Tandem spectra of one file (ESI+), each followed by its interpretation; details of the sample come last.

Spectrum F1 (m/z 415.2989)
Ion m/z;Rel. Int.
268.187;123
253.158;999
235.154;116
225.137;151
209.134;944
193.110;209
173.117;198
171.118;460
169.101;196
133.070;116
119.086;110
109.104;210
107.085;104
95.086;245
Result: By mass alone: 171.118 C13H15+, 119.086 C9H11+, 95.086 C7H11+. Ranked ion formulas (unconfirmed): C22H43N2O3S+ (score 0.29, explains 86%). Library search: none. Observed at 602 s.

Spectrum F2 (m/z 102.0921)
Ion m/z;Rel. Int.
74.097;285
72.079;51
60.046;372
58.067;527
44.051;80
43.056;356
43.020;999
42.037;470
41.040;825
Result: Composition C5H12NO+; not identified further. Some main peaks are unassigned, so the spectrum may be mixed. Observed at 603 s.

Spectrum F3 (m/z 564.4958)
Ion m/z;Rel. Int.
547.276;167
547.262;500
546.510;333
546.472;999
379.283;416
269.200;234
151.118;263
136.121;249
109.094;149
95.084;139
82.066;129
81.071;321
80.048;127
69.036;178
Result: Best ion formula, uncertain: C35H66NO4+. This scan alone may not settle the call. Observed at 604 s.

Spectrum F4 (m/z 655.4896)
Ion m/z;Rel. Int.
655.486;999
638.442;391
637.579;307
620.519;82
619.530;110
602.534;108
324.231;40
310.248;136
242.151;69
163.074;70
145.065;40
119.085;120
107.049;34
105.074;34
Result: Best ion formula, uncertain: C39H68NaO6+. This ion alone may not settle the call. Observed at 592 s.

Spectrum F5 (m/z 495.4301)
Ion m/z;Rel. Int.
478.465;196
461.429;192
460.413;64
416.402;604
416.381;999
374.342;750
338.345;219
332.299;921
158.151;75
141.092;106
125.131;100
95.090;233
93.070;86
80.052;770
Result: By mass alone: 141.092 C8H13O2+, 93.070 C7H9+. No confident formula. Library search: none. Observed at 586 s.

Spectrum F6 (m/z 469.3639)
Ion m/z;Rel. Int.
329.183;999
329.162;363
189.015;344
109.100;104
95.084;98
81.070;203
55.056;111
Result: Best ion formula, uncertain: C26H54KO4+. This ion alone may not settle the call. Observed at 604 s.

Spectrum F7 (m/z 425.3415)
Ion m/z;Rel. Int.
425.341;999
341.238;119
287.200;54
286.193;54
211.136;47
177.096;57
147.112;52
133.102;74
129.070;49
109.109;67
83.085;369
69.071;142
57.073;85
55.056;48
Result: Best ion formula, uncertain: C29H45O2+. Estimated probability 0.84. Observed at 585 s.
Peaks:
  m/z 55.056 C4H7+
  m/z 69.071 C5H9+
  m/z 83.085 C6H11+
  m/z 129.070 C10H9+
  m/z 133.102 C10H13+
  m/z 287.200 C19H27O2+
  m/z 425.341 precursor

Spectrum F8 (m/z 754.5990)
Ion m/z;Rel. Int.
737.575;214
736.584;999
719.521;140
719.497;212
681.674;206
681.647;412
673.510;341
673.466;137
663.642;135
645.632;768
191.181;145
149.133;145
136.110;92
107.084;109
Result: Neutral losses: NH3 to 737.575. By mass alone: 149.133 C11H17+. No confident formula. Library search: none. Observed at 580 s.

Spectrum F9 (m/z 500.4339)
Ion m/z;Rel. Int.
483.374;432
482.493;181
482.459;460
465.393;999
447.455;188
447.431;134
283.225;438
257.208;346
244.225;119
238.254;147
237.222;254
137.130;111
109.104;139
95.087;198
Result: Best ion formula, uncertain: C29H58NO5+. Observed at 609 s.

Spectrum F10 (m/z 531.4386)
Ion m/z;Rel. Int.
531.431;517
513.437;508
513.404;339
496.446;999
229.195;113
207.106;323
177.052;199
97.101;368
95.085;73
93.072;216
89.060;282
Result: By mass alone: 97.101 C7H13+, 89.060 C4H9O2+. Possible markers: 89.060 (polyethylene glycol unit). No confident formula. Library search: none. Observed at 581 s.

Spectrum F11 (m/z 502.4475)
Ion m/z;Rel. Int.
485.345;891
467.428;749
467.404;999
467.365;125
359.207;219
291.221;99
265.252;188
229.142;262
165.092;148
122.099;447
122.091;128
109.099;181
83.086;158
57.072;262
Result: Best ion formula, uncertain: C29H60NO5+. Some main peaks are unassigned, so the spectrum may be mixed. Observed at 584 s.

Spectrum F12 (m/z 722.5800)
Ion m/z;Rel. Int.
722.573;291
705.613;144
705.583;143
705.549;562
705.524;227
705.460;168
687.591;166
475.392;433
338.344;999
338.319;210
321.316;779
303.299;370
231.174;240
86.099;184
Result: No confident formula. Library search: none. Observed at 586 s.

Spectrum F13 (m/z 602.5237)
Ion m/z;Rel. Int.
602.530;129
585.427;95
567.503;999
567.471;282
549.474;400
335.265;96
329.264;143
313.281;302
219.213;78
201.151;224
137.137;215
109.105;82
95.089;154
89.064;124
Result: No confident formula. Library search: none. Observed at 608 s.

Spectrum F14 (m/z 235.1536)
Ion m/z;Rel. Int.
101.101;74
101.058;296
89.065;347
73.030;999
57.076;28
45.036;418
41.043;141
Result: Composition C11H23O5+; not identified further. This scan alone may not settle the call. Some main peaks are unassigned, so the spectrum may be mixed. Observed at 597 s.

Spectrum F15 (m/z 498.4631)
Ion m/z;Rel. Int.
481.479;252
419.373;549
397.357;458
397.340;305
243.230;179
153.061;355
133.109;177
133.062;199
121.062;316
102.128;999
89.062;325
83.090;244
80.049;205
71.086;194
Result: By mass alone: 102.128 C6H16N+, 71.086 C5H11+. No confident formula. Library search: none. Observed at 610 s.

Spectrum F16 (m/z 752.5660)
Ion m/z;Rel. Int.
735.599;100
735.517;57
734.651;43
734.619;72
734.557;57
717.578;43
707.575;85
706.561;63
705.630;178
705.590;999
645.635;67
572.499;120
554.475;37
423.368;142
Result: Best ion formula, uncertain: C43H78NO9+. This ion alone may not settle the call. Observed at 608 s.

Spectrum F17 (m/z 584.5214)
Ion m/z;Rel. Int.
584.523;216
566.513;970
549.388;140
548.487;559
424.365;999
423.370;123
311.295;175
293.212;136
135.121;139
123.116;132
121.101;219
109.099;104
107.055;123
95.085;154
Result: Neutral losses: H2O to 566.513. By mass alone: 121.101 C9H13+. No confident formula. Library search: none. Observed at 583 s.

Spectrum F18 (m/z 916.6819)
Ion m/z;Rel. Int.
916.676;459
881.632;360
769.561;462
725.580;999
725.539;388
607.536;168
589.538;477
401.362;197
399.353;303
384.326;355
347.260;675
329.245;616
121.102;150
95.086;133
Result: By mass alone: 121.102 C9H13+, 95.086 C7H11+. No confident formula. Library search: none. Observed at 593 s.

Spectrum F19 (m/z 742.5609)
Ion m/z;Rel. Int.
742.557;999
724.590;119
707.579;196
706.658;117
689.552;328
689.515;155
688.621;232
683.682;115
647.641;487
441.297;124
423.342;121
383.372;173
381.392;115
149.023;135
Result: No confident formula. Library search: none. Observed at 599 s.

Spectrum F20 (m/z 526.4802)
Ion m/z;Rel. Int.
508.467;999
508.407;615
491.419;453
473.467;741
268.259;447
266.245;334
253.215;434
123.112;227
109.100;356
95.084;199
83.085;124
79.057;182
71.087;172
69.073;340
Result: By mass alone: 83.085 C6H11+. No confident formula. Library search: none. Observed at 583 s.

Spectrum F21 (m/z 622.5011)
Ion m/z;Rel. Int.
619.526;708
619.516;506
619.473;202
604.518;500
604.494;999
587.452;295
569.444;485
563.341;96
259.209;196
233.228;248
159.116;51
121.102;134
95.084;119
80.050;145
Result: Neutral losses: H2O to 604.494. By mass alone: 121.102 C9H13+, 80.050 C5H6N+. No confident formula. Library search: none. Observed at 584 s.

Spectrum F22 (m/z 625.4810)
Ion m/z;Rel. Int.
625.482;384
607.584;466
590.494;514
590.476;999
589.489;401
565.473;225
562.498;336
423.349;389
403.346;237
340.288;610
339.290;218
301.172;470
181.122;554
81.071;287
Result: By mass alone: 81.071 C6H9+. No confident formula. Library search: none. Observed at 603 s.

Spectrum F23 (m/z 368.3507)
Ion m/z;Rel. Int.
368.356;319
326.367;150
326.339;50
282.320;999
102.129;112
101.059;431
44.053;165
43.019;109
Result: By mass alone: 102.129 C6H16N+, 43.019 C2H3O+. No confident formula. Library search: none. Observed at 609 s.

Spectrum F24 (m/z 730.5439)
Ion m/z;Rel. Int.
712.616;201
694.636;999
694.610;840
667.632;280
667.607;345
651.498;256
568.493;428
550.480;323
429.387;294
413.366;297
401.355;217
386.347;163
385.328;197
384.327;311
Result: Neutral losses: C6H10O5 to 568.493, C6H12O6 to 550.480. No confident formula. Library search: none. Observed at 581 s.

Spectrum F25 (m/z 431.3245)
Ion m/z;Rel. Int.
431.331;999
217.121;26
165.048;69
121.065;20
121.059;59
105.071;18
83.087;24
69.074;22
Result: Composition C29H44NaO+; not identified further. This ion alone may not settle the call. Observed at 612 s.

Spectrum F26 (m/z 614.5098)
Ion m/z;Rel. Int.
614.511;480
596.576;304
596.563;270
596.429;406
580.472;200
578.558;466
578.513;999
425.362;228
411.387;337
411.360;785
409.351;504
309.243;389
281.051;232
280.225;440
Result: No confident formula. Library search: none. Observed at 592 s.

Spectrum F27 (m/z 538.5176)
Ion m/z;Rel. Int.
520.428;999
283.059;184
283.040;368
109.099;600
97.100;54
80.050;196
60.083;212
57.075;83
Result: Best ion formula, uncertain: C34H68NO3+. Some main peaks are unassigned, so the spectrum may be mixed. Observed at 606 s.

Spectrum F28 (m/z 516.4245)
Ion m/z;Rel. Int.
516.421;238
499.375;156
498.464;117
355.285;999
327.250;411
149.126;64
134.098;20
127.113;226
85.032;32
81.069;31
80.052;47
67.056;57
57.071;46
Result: Best ion formula, uncertain: C29H58NO6+. The call may need more than this one scan. Estimated probability 0.69. Observed at 607 s.
Peaks:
  m/z 57.071 C4H9+
  m/z 127.113 C8H15O+
  m/z 355.285 C21H39O4+
  m/z 516.421 precursor

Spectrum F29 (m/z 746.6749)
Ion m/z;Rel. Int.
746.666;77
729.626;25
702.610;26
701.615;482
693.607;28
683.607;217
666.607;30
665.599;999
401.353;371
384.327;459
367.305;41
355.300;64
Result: Best ion formula, uncertain: C46H88N3O4+. This ion alone may not settle the call. Estimated probability 0.59. Observed at 594 s.
Peaks:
  m/z 355.300 C25H39O+
  m/z 384.327 C26H42NO+
  m/z 401.353 C26H45N2O+
  m/z 665.599 C44H77N2O2+ (C2H11NO2 lost)
  m/z 683.607 C44H79N2O3+ (C2H9NO lost)
  m/z 701.615 C44H81N2O4+ (C2H7N lost)

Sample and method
Source given for the study: unidentified soil organisms
Mass spectrometer: TripleTOF 5600
Sample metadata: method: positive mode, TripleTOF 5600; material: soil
Study: Nitrogen deposition soil samples
Tags: untargeted soil metabolomics
Repository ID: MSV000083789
